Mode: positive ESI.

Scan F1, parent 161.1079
44.050 (1), 74.060 (1), 116.071 (5), 134.097 (3), 143.082 (1), 144.081 (100, C10H10N+ loss of NH3), 161.108 (23, precursor)
What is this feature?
Tentatively Tryptamine, NCCc1c[nH]c2ccccc12 (C10H12N2, [M+H]+). Class: Indoles and derivatives. Collision energy 20.
Structure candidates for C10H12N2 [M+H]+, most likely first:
  Tryptamine, NCCc1c[nH]c2ccccc12, p=0.68
  other, p=0.32

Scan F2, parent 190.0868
91.054 (10, C7H7+ loss of C4H5NO2), 93.070 (8, C7H9+ loss of C4H3NO2), 103.054 (19, C8H7+ loss of C3H5NO2), 105.070 (34, C8H9+ loss of C3H3NO2), 116.050 (4, C8H6N+ loss of C3H6O2), 118.065 (6, C8H8N+ loss of C3H4O2), 119.069 (8), 120.081 (100, C8H10N+ loss of C3H2O2), 134.072 (8), 144.081 (14, C10H10N+ loss of CH2O2)
Identity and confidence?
Ion C11H12NO2+, likely [M+H]+ of C11H11NO2; structure open. Collision energy 60.

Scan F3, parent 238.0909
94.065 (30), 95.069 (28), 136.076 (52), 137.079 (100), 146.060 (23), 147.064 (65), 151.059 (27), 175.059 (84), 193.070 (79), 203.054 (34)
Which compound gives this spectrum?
Composition C11H13N2O4+; not identified further. The selected precursor is its M+1 isotope peak. Collision energy 30.

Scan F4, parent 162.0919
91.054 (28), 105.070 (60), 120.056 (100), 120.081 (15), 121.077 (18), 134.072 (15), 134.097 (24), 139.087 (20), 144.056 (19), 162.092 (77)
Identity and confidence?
Ion C10H12NO+, likely [M+H]+ of C10H11NO; structure open. Collision energy 40.

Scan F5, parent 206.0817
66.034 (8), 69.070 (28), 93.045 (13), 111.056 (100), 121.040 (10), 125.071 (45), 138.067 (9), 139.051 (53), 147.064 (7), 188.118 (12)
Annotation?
Ion formula probably C11H12NO3+. A better scan would help confirm this. Some main peaks are unassigned, so the spectrum may be mixed. Collision energy 50.

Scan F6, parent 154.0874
43.018 (4), 55.054 (2), 56.050 (5, C3H6N+ loss of C5H6O2), 70.065 (1), 84.081 (100, C5H10N+ loss of C3H2O2), 98.078 (3), 126.092 (4)
Annotation?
Composition C8H12NO2+; not identified further. Collision energy 80.
Structure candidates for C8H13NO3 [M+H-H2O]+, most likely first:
  1-acetylpiperidine-2-carboxylic acid, CC(=O)N1CCCCC1C(=O)O, p=0.21
  other, p=0.79

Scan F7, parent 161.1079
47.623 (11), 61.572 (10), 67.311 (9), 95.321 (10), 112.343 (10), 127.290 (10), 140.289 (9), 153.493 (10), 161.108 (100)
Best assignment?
Ion formula probably C10H13N2+. A better scan would help confirm this. Collision energy 20.

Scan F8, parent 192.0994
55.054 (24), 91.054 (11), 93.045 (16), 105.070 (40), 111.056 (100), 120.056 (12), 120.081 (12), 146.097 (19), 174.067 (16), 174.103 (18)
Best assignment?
Composition C11H14NO2+; not identified further. Collision energy 60.

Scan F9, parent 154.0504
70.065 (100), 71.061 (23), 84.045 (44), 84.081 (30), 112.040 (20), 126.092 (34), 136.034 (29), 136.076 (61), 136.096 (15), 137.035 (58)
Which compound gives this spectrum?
Ion formula probably C7H8NO3+. Collision energy 40.

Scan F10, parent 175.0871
72.081 (30), 91.055 (4), 112.076 (5), 118.087 (21), 129.103 (21), 130.065 (100, C9H8N+ indolylmethyl (quinolinium)), 133.085 (3), 157.077 (4), 158.061 (9, C10H8NO+ loss of NH3), 175.087 (24, precursor)
Best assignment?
[M+H]+ of C10H10N2O, probably indole-3-acetamide, NC(=O)Cc1c[nH]c2ccccc12. Collision energy 30.
Structure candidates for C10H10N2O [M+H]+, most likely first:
  indole-3-acetamide, NC(=O)Cc1c[nH]c2ccccc12, p=0.72
  N-(1H-indol-3-ylmethyl)formamide, O=CNCc1c[nH]c2ccccc12, p=0.05
  other, p=0.23

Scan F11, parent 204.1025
69.070 (47, C5H9+), 91.054 (50, C7H7+), 105.034 (43, C7H5O+ loss of C5H9NO), 105.070 (18, C8H9+ loss of C4H5NO2), 118.066 (17, C8H8N+ loss of C4H6O2), 119.035 (45), 130.066 (17, C9H8N+ loss of C3H6O2), 136.062 (100), 146.061 (27, C9H8NO+ loss of C3H6O), 148.062 (16)
Identity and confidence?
Ion formula probably C12H14NO2+. A better scan would help confirm this. Collision energy 80.

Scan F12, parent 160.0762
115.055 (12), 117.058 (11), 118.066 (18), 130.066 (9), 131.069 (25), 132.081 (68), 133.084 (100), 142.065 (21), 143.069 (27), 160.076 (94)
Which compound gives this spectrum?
Ion C10H10NO+, likely [M+H]+ of C10H9NO; structure open. Collision energy 50.

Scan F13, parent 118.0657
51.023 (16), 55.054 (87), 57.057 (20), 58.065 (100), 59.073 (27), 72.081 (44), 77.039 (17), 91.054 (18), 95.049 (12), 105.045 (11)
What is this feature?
Composition C8H8N+; not identified further. Collision energy 110.

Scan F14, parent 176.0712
55.018 (28, C3H3O+), 77.039 (14, C6H5+ loss of C4H5NO2), 79.055 (14, C6H7+ loss of C4H3NO2), 91.055 (21, C7H7+ loss of C3H3NO2), 103.055 (29, C8H7+ loss of C2H3NO2), 105.045 (13), 105.070 (25, C8H9+ loss of C2HNO2), 106.065 (13, C7H8N+ loss of C3H2O2), 120.081 (17, C8H10N+ loss of C2O2), 130.065 (100, C9H8N+ loss of CH2O2)
Annotation?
Ion C10H10NO2+, likely [M+H]+ of C10H9NO2; structure open. Collision energy 90.

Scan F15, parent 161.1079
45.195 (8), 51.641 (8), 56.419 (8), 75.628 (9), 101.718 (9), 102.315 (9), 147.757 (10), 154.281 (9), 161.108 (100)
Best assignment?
Ion formula probably C10H13N2+. A better scan would help confirm this. Collision energy 20.

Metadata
Source: Bacteroides uniformis
Instrument: Thermo Orbitrap Exploris 480
Preparation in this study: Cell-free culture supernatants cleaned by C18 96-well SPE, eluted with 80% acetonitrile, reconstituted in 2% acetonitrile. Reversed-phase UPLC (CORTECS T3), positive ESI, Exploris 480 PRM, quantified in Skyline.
Sample metadata: medium: tryptic soy broth; material: culture supernatant; strain: strain B2; condition: Control; sample source: Human gut bacteria
Study: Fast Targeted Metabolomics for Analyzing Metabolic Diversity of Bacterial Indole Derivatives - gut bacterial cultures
